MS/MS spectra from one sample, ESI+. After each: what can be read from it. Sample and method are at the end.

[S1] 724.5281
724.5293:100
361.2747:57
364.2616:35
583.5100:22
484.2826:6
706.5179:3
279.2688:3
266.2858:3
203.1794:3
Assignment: Tentatively the lipid PE O-36:5 (C41H74NO7P, [M+H]+). (p = 0.59). tR 403 s.
Annotated peaks: 203.1794 C15H23+; 266.2858 C18H36N+; 279.2688 C19H35O+; 361.2747 C23H37O3+; 484.2826 C25H43NO6P+; 583.5100 C39H67O3+ (C2H8NO4P lost); 706.5179 C41H73NO6P+ (H2O lost); 724.5293 C41H75NO7P+ (precursor)

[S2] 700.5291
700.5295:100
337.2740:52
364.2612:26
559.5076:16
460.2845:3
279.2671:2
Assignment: Tentatively the lipid PE O-34:3 (C39H74NO7P, [M+H]+). (p = 0.58). tR 408 s.
Annotated peaks: 279.2671 C19H35O+; 337.2740 C21H37O3+; 460.2845 C23H43NO6P+; 559.5076 C37H67O3+ (C2H8NO4P lost); 700.5295 C39H75NO7P+ (precursor)

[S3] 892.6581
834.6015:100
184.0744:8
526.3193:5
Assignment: Best ion formula, uncertain: C48H94NO11S+. A better scan would help confirm this. Much of the strong signal is not assigned to this ion. tR 410 s.

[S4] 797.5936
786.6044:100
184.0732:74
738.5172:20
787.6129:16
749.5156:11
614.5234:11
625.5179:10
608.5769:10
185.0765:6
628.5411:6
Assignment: Best ion formula, uncertain: C45H83NO8P+. What was isolated is the M+1 isotope of that ion. tR 419 s.

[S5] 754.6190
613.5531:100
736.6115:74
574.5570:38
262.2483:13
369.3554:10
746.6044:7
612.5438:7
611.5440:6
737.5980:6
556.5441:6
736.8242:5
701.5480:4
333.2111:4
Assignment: Best ion formula, uncertain: C44H84NO8+. A better scan would help confirm this. (p = 0.73). tR 424 s.
Annotated peaks: 556.5441 C38H70NO+ (C6H14O7 lost); 574.5570 C38H72NO2+ (C6H12O6 lost); 611.5440 C41H71O3+ (C3H13NO5 lost); 613.5531 C41H73O3+ (C3H11NO5 lost); 736.6115 C44H82NO7+ (H2O lost); 737.5980 C44H81O8+ (NH3 lost)

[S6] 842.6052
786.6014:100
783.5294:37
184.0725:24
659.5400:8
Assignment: Best ion formula, uncertain: C48H86NNaO7P+. This ion alone may not settle the call. tR 426 s.

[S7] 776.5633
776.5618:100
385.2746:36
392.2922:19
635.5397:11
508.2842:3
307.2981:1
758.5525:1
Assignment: Tentatively the lipid PE O-40:7 (C45H78NO7P, [M+H]+). (p = 0.51). tR 436 s.
Annotated peaks: 307.2981 C21H39O+; 385.2746 C25H37O3+; 508.2842 C27H43NO6P+; 635.5397 C43H71O3+ (C2H8NO4P lost); 758.5525 C45H77NO6P+ (H2O lost); 776.5618 C45H79NO7P+ (precursor)

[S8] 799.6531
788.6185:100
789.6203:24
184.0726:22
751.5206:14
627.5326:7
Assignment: Best ion formula, uncertain: C46H88NO9+. What was isolated is the M+1 isotope of that ion. tR 436 s.

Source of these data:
Sample origin: Mus musculus
Material: plasma
Time: 16 weeks of age
Strain: C57BL/6
Treatment: high-fat diet plus streptozotocin
Dataset: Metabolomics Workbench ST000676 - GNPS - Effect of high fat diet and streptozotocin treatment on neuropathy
